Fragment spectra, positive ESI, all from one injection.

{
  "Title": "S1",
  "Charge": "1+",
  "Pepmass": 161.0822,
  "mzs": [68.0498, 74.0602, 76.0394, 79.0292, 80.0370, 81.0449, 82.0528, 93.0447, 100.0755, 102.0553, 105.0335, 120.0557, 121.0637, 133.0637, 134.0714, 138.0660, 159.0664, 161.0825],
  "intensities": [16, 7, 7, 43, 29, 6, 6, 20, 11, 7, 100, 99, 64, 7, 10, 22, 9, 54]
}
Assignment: The ion is C8H9N4+. Eluted at 3.5 min.
Annotated peaks: 68.0498 = C4H6N+ loss of C4H3N3; 79.0292 = C4H3N2+ loss of C4H6N2; 80.0370 = C4H4N2+•; 81.0449 = C4H5N2+ loss of C4H4N2; 93.0447 = C5H5N2+ loss of C3H4N2; 120.0557 = C6H6N3+ loss of C2H3N; 121.0637 = C6H7N3+•; 134.0714 = C7H8N3+ loss of HCN; 161.0825 = precursor

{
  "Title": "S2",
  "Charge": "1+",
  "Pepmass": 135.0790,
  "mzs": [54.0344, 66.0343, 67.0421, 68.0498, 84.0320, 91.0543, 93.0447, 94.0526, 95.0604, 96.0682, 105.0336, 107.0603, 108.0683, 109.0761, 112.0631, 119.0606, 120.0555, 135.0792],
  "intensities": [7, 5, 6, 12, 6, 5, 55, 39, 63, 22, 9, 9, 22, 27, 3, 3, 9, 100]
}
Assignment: Neutral losses: HCN to 108.0683. Small ions: 120.0555 C6H6N3+, 119.0606 C7H7N2+, 107.0603 C6H7N2+, 95.0604 C5H7N2+, 93.0447 C5H5N2+, 91.0543 C7H7+, 68.0498 C4H6N+, 66.0343 C4H4N+. Eluted at 3.5 min.

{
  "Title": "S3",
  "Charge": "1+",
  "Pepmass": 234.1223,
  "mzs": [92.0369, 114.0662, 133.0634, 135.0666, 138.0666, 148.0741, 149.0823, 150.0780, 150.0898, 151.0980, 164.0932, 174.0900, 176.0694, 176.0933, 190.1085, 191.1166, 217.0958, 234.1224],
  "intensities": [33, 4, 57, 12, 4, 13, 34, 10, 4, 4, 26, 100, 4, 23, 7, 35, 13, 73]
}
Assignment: Neutral losses: NH3 to 217.0958, HNCO to 191.1166. Eluted at 3.5 min.

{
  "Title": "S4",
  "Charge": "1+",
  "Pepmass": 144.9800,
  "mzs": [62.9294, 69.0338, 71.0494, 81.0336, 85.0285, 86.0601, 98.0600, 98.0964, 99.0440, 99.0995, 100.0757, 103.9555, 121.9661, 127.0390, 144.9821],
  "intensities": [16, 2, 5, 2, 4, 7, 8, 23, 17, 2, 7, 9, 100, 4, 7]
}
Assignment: No confident match or formula. Eluted at 3.7 min.

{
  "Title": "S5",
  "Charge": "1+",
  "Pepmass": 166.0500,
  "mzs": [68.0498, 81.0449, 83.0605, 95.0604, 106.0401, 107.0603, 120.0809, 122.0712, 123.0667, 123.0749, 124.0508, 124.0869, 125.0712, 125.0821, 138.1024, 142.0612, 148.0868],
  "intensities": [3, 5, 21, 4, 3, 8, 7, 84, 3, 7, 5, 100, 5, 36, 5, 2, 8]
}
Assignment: Best ion formula, uncertain: C8H8NO3+. The call may need more than this one scan. Much of the strong signal is not assigned to this ion. Eluted at 3.7 min.

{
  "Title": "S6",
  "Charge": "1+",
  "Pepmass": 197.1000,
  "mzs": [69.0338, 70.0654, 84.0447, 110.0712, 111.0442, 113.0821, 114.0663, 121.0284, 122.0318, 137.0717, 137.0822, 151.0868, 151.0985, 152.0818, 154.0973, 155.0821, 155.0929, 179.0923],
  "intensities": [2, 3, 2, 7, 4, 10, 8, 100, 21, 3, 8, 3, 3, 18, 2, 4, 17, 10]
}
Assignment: Small ions: 114.0663 C4H8N3O+, 113.0821 C4H9N4+. Eluted at 3.7 min.

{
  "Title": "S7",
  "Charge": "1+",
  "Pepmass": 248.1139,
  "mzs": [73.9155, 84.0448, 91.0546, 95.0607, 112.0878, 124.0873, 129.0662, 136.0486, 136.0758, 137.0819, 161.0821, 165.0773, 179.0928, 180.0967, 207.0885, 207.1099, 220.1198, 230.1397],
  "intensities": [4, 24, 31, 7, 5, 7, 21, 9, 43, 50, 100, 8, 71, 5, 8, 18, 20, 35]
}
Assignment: Neutral losses: CO to 220.1198. Candidate ion formulas, none certain: C11H14N5O2+, score 0.89. The first would be C11H13N5O2 as [M+H]+. If C11H14N5O2+: peaks explained: 220.1198 C10H14N5O+, 207.0885 C9H11N4O2+, 179.0928 C8H11N4O+, 165.0773 C7H9N4O+, 161.0821 C8H9N4+, 137.0819 C6H9N4+, 136.0758 C8H10NO+, 129.0662 C5H9N2O2+, 124.0873 C6H10N3+, 95.0607 C5H7N2+, 91.0546 C7H7+, 84.0448 C4H6NO+. Eluted at 3.8 min.

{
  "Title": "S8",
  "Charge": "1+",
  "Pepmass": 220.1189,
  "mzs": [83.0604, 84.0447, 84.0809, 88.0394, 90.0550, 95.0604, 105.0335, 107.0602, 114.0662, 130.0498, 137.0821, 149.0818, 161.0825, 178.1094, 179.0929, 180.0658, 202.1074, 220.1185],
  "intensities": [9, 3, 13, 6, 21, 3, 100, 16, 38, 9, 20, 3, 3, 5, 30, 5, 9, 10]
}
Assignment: Best ion formula, uncertain: C10H14N5O+. Another ion of the same compound would help confirm this. Eluted at 3.8 min.
Annotated peaks: 83.0604 = C4H7N2+; 84.0809 = C5H10N+; 105.0335 = C7H5O+; 107.0602 = C6H7N2+; 114.0662 = C4H8N3O+; 137.0821 = C6H9N4+ loss of C4H5NO; 178.1094 = C8H12N5+ loss of C2H2O; 179.0929 = C8H11N4O+ loss of C2H3N; 220.1185 = precursor

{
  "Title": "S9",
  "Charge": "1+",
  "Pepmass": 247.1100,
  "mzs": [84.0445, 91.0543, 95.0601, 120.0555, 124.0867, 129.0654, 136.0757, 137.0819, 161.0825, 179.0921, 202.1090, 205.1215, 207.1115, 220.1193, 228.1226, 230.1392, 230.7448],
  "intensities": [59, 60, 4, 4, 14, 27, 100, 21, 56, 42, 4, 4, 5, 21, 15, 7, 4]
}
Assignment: Small ions: 129.0654 C5H9N2O2+, 91.0543 C7H7+, 84.0445 C4H6NO+. Possible markers: 91.0543 (benzyl or tropylium), 84.0445 (glutamate or glutamine fragment). Eluted at 3.8 min.

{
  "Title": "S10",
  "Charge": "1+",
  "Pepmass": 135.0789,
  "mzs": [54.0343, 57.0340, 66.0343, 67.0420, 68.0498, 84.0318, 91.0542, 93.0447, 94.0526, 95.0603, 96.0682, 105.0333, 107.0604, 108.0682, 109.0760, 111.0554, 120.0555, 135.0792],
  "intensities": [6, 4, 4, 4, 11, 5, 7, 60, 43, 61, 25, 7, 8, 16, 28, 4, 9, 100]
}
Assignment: Neutral losses: HCN to 108.0682. Small ions: 120.0555 C6H6N3+, 107.0604 C6H7N2+, 95.0603 C5H7N2+, 93.0447 C5H5N2+, 91.0542 C7H7+, 68.0498 C4H6N+, 66.0343 C4H4N+, 57.0340 C3H5O+. Eluted at 3.9 min.

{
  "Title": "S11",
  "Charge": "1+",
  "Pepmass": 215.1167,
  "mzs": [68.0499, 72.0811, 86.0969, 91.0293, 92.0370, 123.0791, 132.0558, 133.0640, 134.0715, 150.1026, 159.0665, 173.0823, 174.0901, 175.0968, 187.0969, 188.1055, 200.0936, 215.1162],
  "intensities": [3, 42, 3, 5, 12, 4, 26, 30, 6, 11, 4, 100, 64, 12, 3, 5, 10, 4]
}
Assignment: Small ions: 72.0811 C4H10N+. Eluted at 3.9 min.

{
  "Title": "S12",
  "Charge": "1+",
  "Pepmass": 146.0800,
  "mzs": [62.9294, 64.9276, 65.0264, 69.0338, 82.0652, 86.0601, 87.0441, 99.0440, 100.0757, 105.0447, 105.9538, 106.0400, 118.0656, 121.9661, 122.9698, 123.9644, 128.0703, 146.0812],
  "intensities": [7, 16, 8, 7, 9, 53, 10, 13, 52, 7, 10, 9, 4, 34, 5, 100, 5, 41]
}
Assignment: Neutral losses: CH2O2 to 100.0757, C2H4O2 to 86.0601. Small ions: 100.0757 C5H10NO+, 99.0440 C5H7O2+, 87.0441 C4H7O2+, 86.0601 C4H8NO+, 82.0652 C5H8N+, 69.0338 C4H5O+. Eluted at 3.9 min.

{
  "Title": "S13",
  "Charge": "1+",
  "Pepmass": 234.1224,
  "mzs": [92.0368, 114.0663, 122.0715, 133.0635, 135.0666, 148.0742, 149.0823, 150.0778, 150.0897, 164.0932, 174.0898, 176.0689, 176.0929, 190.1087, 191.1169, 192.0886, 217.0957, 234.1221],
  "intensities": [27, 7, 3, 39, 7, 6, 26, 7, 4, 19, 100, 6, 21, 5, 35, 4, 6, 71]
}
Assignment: Neutral losses: HNCO to 191.1169. Small ions: 114.0663 C4H8N3O+. Eluted at 4.0 min.

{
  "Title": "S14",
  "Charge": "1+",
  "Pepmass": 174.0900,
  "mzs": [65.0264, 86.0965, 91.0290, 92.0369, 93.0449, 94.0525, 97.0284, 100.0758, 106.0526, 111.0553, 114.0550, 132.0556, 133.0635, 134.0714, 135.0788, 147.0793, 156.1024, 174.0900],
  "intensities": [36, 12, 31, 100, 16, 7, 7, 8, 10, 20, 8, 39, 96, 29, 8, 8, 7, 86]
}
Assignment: Small ions: 134.0714 C7H8N3+, 132.0556 C7H6N3+, 100.0758 C5H10NO+, 86.0965 C5H12N+. Eluted at 4.1 min.

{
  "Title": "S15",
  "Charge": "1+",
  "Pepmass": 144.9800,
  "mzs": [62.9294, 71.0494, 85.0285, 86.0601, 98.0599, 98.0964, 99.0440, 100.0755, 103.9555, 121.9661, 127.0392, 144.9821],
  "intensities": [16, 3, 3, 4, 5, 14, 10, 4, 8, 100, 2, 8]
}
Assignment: No annotation. Eluted at 4.2 min.

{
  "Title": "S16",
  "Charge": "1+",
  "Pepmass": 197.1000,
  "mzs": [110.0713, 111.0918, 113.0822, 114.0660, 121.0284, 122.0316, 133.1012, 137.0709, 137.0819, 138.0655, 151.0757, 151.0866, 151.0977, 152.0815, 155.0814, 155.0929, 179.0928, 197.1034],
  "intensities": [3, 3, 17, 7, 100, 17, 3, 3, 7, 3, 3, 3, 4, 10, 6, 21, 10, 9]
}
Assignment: Small ions: 114.0660 C4H8N3O+, 113.0822 C4H9N4+. Eluted at 4.2 min.

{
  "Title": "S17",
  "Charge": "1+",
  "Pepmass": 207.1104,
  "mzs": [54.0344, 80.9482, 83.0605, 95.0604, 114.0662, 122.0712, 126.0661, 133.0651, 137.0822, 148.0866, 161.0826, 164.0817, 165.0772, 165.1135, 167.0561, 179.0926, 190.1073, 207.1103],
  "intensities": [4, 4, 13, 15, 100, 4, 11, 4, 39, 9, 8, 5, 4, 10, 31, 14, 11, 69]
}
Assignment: Best ion formula, uncertain: C9H16N2NaO2+. Another ion of the same compound would help confirm this. Eluted at 4.4 min.

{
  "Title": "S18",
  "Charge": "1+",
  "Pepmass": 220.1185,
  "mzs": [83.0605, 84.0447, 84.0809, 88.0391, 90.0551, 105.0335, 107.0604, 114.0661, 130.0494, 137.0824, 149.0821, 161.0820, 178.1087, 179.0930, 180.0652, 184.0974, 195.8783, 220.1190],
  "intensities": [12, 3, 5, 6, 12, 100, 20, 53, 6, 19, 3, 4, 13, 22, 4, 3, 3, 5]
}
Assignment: Best ion formula, uncertain: C10H14N5O+. Another ion of the same compound would help confirm this. Eluted at 4.6 min.
Annotated peaks: 83.0605 = C4H7N2+; 84.0809 = C5H10N+; 105.0335 = C7H5O+; 107.0604 = C6H7N2+; 114.0661 = C4H8N3O+; 137.0824 = C6H9N4+ loss of C4H5NO; 161.0820 = C8H9N4+ loss of C2H5NO; 178.1087 = C8H12N5+ loss of C2H2O; 179.0930 = C8H11N4O+ loss of C2H3N; 220.1190 = precursor

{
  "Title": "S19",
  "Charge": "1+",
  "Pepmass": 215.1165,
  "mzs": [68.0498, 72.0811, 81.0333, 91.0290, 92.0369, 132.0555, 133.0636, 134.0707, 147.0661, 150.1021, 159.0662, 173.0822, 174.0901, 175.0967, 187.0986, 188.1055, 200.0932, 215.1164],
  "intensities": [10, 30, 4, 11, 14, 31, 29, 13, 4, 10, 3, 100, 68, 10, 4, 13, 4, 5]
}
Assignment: Neutral losses: HCN to 188.1055. Small ions: 91.0290 C5H3N2+, 72.0811 C4H10N+, 68.0498 C4H6N+. Eluted at 4.6 min.

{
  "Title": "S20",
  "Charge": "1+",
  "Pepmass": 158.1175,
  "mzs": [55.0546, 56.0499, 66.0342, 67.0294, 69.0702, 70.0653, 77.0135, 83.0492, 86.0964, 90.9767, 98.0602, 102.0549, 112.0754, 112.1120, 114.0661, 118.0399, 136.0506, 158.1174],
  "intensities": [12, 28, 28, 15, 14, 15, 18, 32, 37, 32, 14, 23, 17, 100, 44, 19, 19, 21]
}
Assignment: C8H16NO2+; most likely C8H15NO2 as [M+H]+. No structure assigned. Eluted at 4.8 min.
Annotated peaks: 55.0546 = C4H7+; 56.0499 = C3H6N+; 66.0342 = C4H4N+ loss of C4H12O2; 69.0702 = C5H9+ loss of C3H7NO2; 70.0653 = C4H8N+ loss of C4H8O2; 83.0492 = C5H7O+ loss of C3H9NO; 86.0964 = C5H12N+ loss of C3H4O2; 98.0602 = C5H8NO+ loss of C3H8O; 102.0549 = C4H8NO2+ loss of C4H8; 112.0754 = C6H10NO+ loss of C2H6O; 112.1120 = C7H14N+ loss of CH2O2; 158.1174 = precursor

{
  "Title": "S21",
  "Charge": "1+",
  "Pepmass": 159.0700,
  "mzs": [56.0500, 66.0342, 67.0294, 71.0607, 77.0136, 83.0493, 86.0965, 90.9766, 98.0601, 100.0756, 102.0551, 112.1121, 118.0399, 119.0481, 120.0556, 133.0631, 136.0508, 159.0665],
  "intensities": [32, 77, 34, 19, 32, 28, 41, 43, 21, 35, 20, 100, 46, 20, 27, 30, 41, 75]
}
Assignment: Small ions: 100.0756 C5H10NO+, 98.0601 C5H8NO+, 86.0965 C5H12N+, 83.0493 C5H7O+, 71.0607 C3H7N2+, 67.0294 C3H3N2+, 66.0342 C4H4N+, 56.0500 C3H6N+. Possible markers: 86.0965 (leucine or isoleucine immonium). Eluted at 4.9 min.

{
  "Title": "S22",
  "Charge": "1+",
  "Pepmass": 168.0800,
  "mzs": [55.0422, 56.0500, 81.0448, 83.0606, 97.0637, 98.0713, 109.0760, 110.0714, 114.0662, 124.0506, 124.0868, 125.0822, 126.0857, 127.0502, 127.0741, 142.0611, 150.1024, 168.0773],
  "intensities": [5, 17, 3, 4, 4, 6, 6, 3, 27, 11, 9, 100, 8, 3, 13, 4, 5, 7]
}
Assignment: Not annotated. Eluted at 5.0 min.

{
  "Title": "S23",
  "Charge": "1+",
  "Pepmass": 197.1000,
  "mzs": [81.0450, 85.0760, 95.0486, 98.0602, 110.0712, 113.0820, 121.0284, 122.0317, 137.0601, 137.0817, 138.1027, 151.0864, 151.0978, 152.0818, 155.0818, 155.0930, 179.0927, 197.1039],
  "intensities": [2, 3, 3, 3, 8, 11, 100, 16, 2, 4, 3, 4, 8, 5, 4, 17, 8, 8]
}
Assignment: Small ions: 113.0820 C4H9N4+. Eluted at 5.1 min.

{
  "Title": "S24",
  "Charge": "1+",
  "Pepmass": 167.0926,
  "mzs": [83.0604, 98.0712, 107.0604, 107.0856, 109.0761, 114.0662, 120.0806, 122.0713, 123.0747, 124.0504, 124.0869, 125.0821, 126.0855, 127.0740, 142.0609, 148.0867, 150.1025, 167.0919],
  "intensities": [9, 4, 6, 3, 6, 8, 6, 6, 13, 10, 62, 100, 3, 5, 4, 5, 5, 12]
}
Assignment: C7H11N4O+; most likely C7H10N4O as [M+H]+. No structure assigned. Eluted at 5.1 min.
Candidates for C7H10N4O [M+H]+, with the chance of each: N-(2-amino-6-methylpyrimidin-4-yl)acetamide, CC(=O)Nc1cc(C)nc(N)n1, p=0.15; CC(=O)Nc1nc(C)nc(C)n1 (in silico), p=0.05; something else, p=0.80
Annotated peaks: 83.0604 = C4H7N2+ loss of C3H4N2O; 98.0712 = C4H8N3+ loss of C3H3NO; 107.0604 = C6H7N2+ loss of CH4N2O; 109.0761 = C6H9N2+ loss of CH2N2O; 114.0662 = C4H8N3O+ loss of C3H3N; 122.0713 = C6H8N3+ loss of CH3NO; 124.0504 = C5H6N3O+ loss of C2H5N; 124.0869 = C6H10N3+ loss of HNCO; 125.0821 = C5H9N4+ loss of C2H2O; 167.0919 = precursor

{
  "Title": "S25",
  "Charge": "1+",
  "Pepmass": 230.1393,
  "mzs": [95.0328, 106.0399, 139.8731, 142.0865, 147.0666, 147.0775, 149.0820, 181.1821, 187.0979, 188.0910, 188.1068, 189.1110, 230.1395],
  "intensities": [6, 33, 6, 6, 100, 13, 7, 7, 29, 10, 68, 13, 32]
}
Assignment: Best ion formula, uncertain: C12H16N5+. Another ion of the same compound would help confirm this. Eluted at 5.2 min.
Annotated peaks: 106.0399 = C5H4N3+; 147.0666 = C7H7N4+ loss of C5H9N; 149.0820 = C7H9N4+ loss of C5H7N; 187.0979 = C10H11N4+ loss of C2H5N; 230.1395 = precursor

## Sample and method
MS platform: Q Exactive
Run type: blank
Method: C18 RP-UHPLC positive mode, Q Exactive
Project: SEED Grants - - Urine
Keywords: GNPS, Urine, SEED Grants, Metabolomics
